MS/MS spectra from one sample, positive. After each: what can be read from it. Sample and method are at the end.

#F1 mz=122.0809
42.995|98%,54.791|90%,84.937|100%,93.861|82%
Best ion formula, uncertain: C4H12NO3+. Much of the strong signal is not assigned to this ion. RT = 186 s Collision energy 50.

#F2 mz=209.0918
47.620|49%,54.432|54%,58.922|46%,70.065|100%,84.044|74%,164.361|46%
Ion formula C10H13N2O3+; adduct and structure open. Much of the strong signal is not assigned to this ion. RT = 185 s Collision energy 50.

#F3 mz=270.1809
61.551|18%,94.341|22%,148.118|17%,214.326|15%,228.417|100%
Ion formula C13H24N3O3+; adduct and structure open. This scan alone may not settle the call. Much of the strong signal is not assigned to this ion. RT = 185 s Collision energy 50.

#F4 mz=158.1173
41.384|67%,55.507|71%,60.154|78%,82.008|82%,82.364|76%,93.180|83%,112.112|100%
Ion formula C8H16NO2+; adduct and structure open. This scan alone may not settle the call. Much of the strong signal is not assigned to this ion. RT = 183 s Collision energy 50.

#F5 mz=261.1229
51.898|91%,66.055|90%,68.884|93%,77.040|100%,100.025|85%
Ion formula C14H17N2O3+; adduct and structure open. This scan alone may not settle the call. Much of the strong signal is not assigned to this ion. RT = 183 s Collision energy 50.

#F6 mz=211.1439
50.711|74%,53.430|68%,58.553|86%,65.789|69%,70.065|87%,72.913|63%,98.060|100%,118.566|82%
C11H19N2O2+; most likely C11H18N2O2 as [M+H]+. No structure assigned. Much of the strong signal is not assigned to this ion. RT = 183 s Collision energy 50.

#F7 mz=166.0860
43.626|5%,46.833|5%,69.003|4%,103.054|14% <C8H7+ (loss of CH5NO2)>,120.081|100% <C8H10N+ (loss of CH2O2)>
C9H12NO2+; most likely C9H11NO2 as [M+H]+. No structure assigned. RT = 188 s Collision energy 50.
Candidates for C9H11NO2 [M+H]+, with the chance of each: 26% Phenylalanine, NC(Cc1ccccc1)C(=O)O; 74% other

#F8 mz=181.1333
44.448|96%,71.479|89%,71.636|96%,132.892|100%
Best ion formula, uncertain: C10H17N2O+. Possibly formed in the source. Much of the strong signal is not assigned to this ion. RT = 182 s Collision energy 50.

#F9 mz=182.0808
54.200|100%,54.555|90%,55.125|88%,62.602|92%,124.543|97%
Ion formula C9H12NO3+; adduct and structure open. This scan alone may not settle the call. Much of the strong signal is not assigned to this ion. RT = 184 s Collision energy 50.

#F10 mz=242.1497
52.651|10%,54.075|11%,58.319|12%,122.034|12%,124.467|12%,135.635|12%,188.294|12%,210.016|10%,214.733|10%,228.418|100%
Best ion formula, uncertain: C11H20N3O3+. This ion alone may not settle the call. Much of the strong signal is not assigned to this ion. The spectrum may be mixed. RT = 183 s Collision energy 50.

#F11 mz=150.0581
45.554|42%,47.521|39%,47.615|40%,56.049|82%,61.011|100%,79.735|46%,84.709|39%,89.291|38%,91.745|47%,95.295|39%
Likely Methionine, CSCCC(N)C(=O)O or a close isomer (C5H11NO2S, [M+H]+). Much of the strong signal is not assigned to this ion. RT = 185 s Collision energy 50.

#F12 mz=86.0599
41.039|34% <C3H5+ (loss of CH3NO)>,43.054|19% <C3H7+ (loss of HNCO)>,44.049|100% <C2H6N+ (loss of C2H2O)>,56.936|18%,57.065|20%,69.070|44%,86.060|34% <C4H8NO+ (precursor)>
C4H8NO+; most likely C4H7NO as [M+H]+. No structure assigned. The spectrum may be mixed. RT = 185 s Collision energy 50.

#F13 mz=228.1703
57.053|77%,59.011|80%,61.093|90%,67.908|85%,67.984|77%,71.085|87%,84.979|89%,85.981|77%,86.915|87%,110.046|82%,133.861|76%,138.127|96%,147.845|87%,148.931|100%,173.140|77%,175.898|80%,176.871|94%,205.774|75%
Ion formula C11H22N3O2+; adduct and structure open. This scan alone may not settle the call. Much of the strong signal is not assigned to this ion. The spectrum may be mixed. RT = 186 s Collision energy 50.

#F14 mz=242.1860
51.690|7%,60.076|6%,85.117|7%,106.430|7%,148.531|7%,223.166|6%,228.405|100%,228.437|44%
Ion formula C12H24N3O2+; adduct and structure open. This scan alone may not settle the call. Much of the strong signal is not assigned to this ion. The spectrum may be mixed. RT = 188 s Collision energy 50.

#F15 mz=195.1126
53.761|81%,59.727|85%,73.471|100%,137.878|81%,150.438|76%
Ion formula C10H15N2O2+; adduct and structure open. This scan alone may not settle the call. Much of the strong signal is not assigned to this ion. The spectrum may be mixed. RT = 186 s Collision energy 50.

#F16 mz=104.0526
56.049|100% <C3H6N+ (loss of CH4S)>,61.011|75% <C2H5S+ (loss of C2H5N)>,61.796|45%,83.681|45%,86.464|45%
Ion formula C4H10NS+; adduct and structure open. Possibly formed in the source. The spectrum may be mixed. RT = 189 s Collision energy 50.

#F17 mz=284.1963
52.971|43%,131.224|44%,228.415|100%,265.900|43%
Best ion formula, uncertain: C14H26N3O3+. This ion alone may not settle the call. Much of the strong signal is not assigned to this ion. RT = 182 s Collision energy 50.

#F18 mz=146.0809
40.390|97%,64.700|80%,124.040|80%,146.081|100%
Ion formula C6H12NO3+; adduct and structure open. This ion alone may not settle the call. Much of the strong signal is not assigned to this ion. RT = 184 s Collision energy 50.

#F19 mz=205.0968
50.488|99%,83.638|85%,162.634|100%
Best ion formula, uncertain: C11H13N2O2+. This ion alone may not settle the call. Much of the strong signal is not assigned to this ion. RT = 183 s Collision energy 50.

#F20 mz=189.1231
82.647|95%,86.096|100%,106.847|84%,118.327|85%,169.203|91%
C8H17N2O3+; most likely C8H16N2O3 as [M+H]+. No structure assigned. Much of the strong signal is not assigned to this ion. RT = 188 s Collision energy 50.

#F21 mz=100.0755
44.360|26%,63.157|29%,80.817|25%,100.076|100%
Ion formula C5H10NO+; adduct and structure open. This scan alone may not settle the call. RT = 184 s Collision energy 50.

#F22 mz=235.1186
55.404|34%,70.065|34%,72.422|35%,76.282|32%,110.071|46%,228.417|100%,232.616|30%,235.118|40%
Ion formula C11H15N4O2+; adduct and structure open. Much of the strong signal is not assigned to this ion. RT = 189 s Collision energy 50.

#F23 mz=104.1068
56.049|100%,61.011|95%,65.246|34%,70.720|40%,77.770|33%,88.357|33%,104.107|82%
Ion formula C5H14NO+; adduct and structure open. Much of the strong signal is not assigned to this ion. The spectrum may be mixed. RT = 190 s Collision energy 50.

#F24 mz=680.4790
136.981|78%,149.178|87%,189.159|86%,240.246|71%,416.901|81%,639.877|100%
Best ion formula, uncertain: C42H67NO4P+. This ion alone may not settle the call. Much of the strong signal is not assigned to this ion. RT = 183 s Collision energy 50.

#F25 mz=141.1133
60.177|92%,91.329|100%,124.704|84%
Ion formula C6H13N4+; adduct and structure open. This scan alone may not settle the call. Much of the strong signal is not assigned to this ion. RT = 182 s Collision energy 50.

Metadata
Mass spectrometer: Thermo Orbitrap Exploris 240
Sample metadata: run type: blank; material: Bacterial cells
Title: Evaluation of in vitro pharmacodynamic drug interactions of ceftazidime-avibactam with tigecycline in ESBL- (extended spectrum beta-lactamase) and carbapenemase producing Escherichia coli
